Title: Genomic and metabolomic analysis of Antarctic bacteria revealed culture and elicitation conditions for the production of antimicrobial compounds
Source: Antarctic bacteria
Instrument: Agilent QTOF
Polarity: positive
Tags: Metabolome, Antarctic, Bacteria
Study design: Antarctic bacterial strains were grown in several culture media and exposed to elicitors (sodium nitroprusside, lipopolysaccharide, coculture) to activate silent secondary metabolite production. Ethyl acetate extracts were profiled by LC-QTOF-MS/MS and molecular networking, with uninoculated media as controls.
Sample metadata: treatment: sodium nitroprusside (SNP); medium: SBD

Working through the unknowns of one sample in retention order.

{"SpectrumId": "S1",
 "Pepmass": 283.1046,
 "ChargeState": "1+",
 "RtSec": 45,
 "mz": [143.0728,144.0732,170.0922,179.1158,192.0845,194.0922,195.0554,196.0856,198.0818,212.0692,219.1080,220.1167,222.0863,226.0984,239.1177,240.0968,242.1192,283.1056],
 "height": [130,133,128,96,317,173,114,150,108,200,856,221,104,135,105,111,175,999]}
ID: Tentative composition C16H15N2O3+. This scan alone may not settle the call. Some main peaks are unassigned, so the spectrum may be mixed.

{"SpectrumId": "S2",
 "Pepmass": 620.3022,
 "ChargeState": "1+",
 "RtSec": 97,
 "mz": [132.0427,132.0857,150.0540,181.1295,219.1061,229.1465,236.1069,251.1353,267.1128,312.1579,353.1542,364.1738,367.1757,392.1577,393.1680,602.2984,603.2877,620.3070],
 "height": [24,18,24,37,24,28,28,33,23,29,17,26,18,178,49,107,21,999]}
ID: Fragment formulas: 602.2984 C31H41N5NaO6+, 236.1069 C16H14NO+. Tentative composition C31H43N5NaO7+.
Structure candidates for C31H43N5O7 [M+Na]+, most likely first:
  CCCCCOC(=O)N1CCN(C(=O)C(CCC(=O)O)NC(=O)c2cc(N(C)CCOC)cc(-c3ccccc3)n2)CC1 0.21
  other 0.79

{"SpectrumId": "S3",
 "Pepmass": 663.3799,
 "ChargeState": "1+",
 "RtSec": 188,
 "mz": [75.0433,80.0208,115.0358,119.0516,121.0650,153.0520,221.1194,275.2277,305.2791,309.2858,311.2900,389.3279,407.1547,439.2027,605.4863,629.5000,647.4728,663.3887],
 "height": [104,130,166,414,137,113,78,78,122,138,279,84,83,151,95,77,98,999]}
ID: By mass alone: 75.0433 C3H7O2+.

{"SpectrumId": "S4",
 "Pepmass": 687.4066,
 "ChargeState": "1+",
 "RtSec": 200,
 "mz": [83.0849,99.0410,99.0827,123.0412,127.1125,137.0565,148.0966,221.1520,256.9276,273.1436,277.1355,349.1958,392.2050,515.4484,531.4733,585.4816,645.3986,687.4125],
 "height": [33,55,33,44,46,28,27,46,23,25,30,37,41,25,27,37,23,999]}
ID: Neutral losses: C2H2O to 645.3986. By mass alone: 127.1125 C8H15O+, 83.0849 C6H11+.
